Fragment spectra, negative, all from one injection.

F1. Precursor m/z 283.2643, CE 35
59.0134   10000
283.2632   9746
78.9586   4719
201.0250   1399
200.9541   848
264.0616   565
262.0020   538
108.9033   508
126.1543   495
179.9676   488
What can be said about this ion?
[M-H]- of C18H36O2; a weak lead is stearic acid, CCCCCCCCCCCCCCCCCC(=O)O or something close to it. Observed at 585 s.
Ranked candidates for C18H36O2 [M-H]-: stearic acid, CCCCCCCCCCCCCCCCCC(=O)O (33%); not listed (67%)

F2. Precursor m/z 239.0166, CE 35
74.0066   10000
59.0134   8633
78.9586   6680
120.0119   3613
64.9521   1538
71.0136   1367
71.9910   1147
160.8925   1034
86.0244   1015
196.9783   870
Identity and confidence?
Main product ions: 120.0119 C3H6NO2S-, 74.0066 C2H4NS-, 59.0134 C2H3O2-. [M-H]- of C6H12N2O4S2; best candidate, uncertain: Cystine, NC(CSSCC(N)C(=O)O)C(=O)O. Likely class: Carboxylic acids and derivatives. Observed at 585 s.
Ranked candidates for C6H12N2O4S2 [M-H]-: Cystine, NC(CSSCC(N)C(=O)O)C(=O)O (65%); NC(CSSCC(N)C(=O)O)OC=O (4%); not listed (31%)

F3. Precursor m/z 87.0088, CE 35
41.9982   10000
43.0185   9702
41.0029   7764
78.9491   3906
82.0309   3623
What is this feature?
Main product ions: 43.0185 C2H3O-, 41.0029 C2HO-. Ion formula C3H3O3-; adduct and structure open. Much of the strong signal is not assigned to this ion. Observed at 585 s.

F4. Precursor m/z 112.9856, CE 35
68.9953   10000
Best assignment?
Likely Trifluoroacetic acid, O=C(O)C(F)(F)F (C2HF3O2, [M-H]-). Likely class: Carboxylic acids and derivatives. A better scan would help confirm this. Observed at 586 s.
Ranked candidates for C2HF3O2 [M-H]-: Trifluoroacetic acid, O=C(O)C(F)(F)F (72%); not listed (28%)

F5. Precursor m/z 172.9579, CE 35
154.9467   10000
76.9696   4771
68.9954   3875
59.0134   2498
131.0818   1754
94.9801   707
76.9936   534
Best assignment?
Reads as inorganic or metal-containing ion. Observed at 586 s.

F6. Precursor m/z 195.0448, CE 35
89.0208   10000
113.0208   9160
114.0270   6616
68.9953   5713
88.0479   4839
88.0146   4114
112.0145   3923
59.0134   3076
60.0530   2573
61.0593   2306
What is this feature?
Fragments with one fitting formula: 59.0134 C2H3O2-. Observed at 586 s.

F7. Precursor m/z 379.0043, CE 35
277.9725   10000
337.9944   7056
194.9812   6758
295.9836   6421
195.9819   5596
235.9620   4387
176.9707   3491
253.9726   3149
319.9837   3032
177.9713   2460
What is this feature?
Reads as inorganic or metal-containing ion. Observed at 588 s.

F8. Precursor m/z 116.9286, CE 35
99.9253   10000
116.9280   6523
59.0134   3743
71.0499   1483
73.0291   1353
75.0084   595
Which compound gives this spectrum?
No confident match or formula. Observed at 588 s.

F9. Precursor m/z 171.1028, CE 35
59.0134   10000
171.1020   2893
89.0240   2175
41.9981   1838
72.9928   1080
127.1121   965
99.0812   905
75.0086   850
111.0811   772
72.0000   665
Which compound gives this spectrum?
Main product ions: 89.0240 C3H5O3-, 59.0134 C2H3O2-. [M-H]- of C9H16O3; best candidate, uncertain: 3-Hexenyl lactate, CCC=CCCOC(=O)C(C)O. Observed at 589 s.
Ranked candidates for C9H16O3 [M-H]-: 3-Hexenyl lactate, CCC=CCCOC(=O)C(C)O (66%); not listed (34%)

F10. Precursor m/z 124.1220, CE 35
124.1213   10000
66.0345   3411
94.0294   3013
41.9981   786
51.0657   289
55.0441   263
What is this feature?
Unassigned. Observed at 589 s.

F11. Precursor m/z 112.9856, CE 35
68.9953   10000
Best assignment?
Likely Trifluoroacetic acid, O=C(O)C(F)(F)F (C2HF3O2, [M-H]-). Likely class: Carboxylic acids and derivatives. Observed at 590 s.
Ranked candidates for C2HF3O2 [M-H]-: Trifluoroacetic acid, O=C(O)C(F)(F)F (76%); not listed (24%)

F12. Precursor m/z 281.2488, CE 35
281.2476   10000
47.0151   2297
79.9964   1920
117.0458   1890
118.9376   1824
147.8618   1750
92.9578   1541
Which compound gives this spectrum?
Tentative composition C18H33O2-. Observed at 591 s.

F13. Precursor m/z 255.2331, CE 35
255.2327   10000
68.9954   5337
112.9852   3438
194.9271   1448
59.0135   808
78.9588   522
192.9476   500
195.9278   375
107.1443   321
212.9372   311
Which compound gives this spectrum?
Tentative composition C16H31O2-. Much of the strong signal is not assigned to this ion. Observed at 591 s.

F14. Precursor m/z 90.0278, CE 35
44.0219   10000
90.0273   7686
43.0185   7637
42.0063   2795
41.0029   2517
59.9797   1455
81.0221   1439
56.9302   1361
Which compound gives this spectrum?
Ion formula C3H5O3-; adduct and structure open. The selected precursor is its M+1 isotope peak. Observed at 592 s.

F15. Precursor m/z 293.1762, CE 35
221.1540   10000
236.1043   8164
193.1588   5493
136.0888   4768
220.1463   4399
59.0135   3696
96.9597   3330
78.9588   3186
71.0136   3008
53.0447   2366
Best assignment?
Fragment formulas: 221.1540 C14H21O2-, 193.1588 C13H21O-, 59.0135 C2H3O2-. Likely CC(C)(C)C1=CC(O)(CCC(=O)O)C=C(C(C)(C)C)C1=O or a close isomer (C17H26O4, [M-H]-). Observed at 592 s.
Ranked candidates for C17H26O4 [M-H]-: CC(C)(C)C1=CC(O)(CCC(=O)O)C=C(C(C)(C)C)C1=O (41%); not listed (59%)

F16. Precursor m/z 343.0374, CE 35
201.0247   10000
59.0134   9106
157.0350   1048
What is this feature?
Ranked ion formulas (unconfirmed): C14H10F3N2O3S- (100% of fragment height). Fragments with one fitting formula: 59.0134 C2H3O2-. Observed at 592 s.

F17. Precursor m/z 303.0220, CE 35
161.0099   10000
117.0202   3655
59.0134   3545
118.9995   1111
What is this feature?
Fragments with one fitting formula: 59.0134 C2H3O2-. Observed at 592 s.

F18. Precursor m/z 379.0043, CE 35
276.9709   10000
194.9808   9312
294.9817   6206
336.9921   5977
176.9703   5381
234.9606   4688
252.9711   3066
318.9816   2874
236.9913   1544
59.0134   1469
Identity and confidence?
Reads as inorganic or metal-containing ion. Observed at 593 s.

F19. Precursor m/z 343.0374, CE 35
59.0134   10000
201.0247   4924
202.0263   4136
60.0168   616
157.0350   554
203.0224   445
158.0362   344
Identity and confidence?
Fragments with one fitting formula: 59.0134 C2H3O2-. Observed at 593 s.

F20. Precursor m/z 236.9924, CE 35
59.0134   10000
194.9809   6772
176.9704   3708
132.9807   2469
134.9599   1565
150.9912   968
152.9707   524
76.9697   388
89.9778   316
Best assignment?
Reads as inorganic or metal-containing ion. Observed at 593 s.

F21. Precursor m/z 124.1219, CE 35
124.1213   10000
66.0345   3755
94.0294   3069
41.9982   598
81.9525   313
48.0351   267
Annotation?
Not annotated. Observed at 594 s.

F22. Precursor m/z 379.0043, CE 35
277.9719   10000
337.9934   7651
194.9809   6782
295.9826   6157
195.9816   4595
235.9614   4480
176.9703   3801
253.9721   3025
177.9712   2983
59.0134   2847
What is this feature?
Reads as inorganic or metal-containing ion. Observed at 594 s.

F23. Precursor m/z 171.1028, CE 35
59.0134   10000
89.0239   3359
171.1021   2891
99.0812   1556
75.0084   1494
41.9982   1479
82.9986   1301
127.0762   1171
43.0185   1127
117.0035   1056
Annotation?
Fragment formulas: 127.0762 C7H11O2-, 99.0812 C6H11O-, 89.0239 C3H5O3-, 75.0084 C2H3O3-, 59.0134 C2H3O2-, 43.0185 C2H3O-. [M-H]- of C9H16O3; best candidate, uncertain: 3-Hexenyl lactate, CCC=CCCOC(=O)C(C)O. Observed at 594 s.
Ranked candidates for C9H16O3 [M-H]-: 3-Hexenyl lactate, CCC=CCCOC(=O)C(C)O (69%); not listed (31%)

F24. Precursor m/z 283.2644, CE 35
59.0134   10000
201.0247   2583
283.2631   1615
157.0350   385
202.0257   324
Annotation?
Likely formula C18H36O2 ([M-H]-, ion C18H35O2-). The spectrum may be mixed. Observed at 594 s.
Ranked candidates for C18H36O2 [M-H]-: stearic acid, CCCCCCCCCCCCCCCCCC(=O)O (21%); Palmityl acetate, CCCCCCCCCCCCCCCCOC(C)=O (7%); not listed (72%)

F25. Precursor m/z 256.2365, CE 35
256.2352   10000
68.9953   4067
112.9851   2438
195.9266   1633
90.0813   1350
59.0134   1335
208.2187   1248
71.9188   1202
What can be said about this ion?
Ion formula C16H31O2-; adduct and structure open. The selected precursor is its M+1 isotope peak. Observed at 595 s.

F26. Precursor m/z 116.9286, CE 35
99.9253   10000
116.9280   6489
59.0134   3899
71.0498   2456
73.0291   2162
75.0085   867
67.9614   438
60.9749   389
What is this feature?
Not annotated. Observed at 595 s.

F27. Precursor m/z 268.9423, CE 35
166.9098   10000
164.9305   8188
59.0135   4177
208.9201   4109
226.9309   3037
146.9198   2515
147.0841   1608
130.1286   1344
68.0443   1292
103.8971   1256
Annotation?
Reads as inorganic or metal-containing ion. Observed at 595 s.

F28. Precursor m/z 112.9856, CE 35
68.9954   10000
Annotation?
Likely Trifluoroacetic acid, O=C(O)C(F)(F)F (C2HF3O2, [M-H]-). Likely class: Carboxylic acids and derivatives. Observed at 595 s.
Ranked candidates for C2HF3O2 [M-H]-: Trifluoroacetic acid, O=C(O)C(F)(F)F (76%); not listed (24%)

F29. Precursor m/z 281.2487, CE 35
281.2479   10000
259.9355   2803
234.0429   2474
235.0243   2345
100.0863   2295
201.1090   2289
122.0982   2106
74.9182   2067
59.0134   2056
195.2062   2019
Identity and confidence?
Ion formula C18H33O2-; adduct and structure open. A better scan would help confirm this. Much of the strong signal is not assigned to this ion. Observed at 595 s.

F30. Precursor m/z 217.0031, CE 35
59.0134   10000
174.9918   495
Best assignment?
Ranked ion formulas (unconfirmed): C4H11O6P2- (86% of fragment height). Fragments with one fitting formula: 59.0134 C2H3O2-. Observed at 596 s.

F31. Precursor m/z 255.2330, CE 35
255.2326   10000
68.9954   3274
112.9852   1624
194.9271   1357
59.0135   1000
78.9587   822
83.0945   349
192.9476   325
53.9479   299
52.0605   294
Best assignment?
Tentative composition C16H31O2-. Observed at 596 s.

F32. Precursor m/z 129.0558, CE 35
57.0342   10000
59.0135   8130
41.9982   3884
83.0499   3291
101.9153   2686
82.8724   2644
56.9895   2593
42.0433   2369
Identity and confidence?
Ion formula C6H9O3-; adduct and structure open. A better scan would help confirm this. Observed at 596 s.

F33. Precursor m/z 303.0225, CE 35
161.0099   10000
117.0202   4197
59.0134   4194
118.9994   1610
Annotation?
Fragments with one fitting formula: 59.0134 C2H3O2-. Observed at 597 s.

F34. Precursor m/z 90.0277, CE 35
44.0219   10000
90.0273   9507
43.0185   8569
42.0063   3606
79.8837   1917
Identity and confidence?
Ion formula C3H5O3-; adduct and structure open. The selected precursor is its M+1 isotope peak. Observed at 597 s.

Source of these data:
Organism or sample type: Homo sapiens
Mass spectrometer: Thermo Orbitrap Fusion Lumos Tribrid
This injection: treatment: CD19 CAR T cell therapy; material: bone marrow serum; time: day 28 after CAR T infusion; method: HILIC negative; clinical group: leukemia, short-term responder to CD19 CAR T therapy; outcome: Short term responders
Project: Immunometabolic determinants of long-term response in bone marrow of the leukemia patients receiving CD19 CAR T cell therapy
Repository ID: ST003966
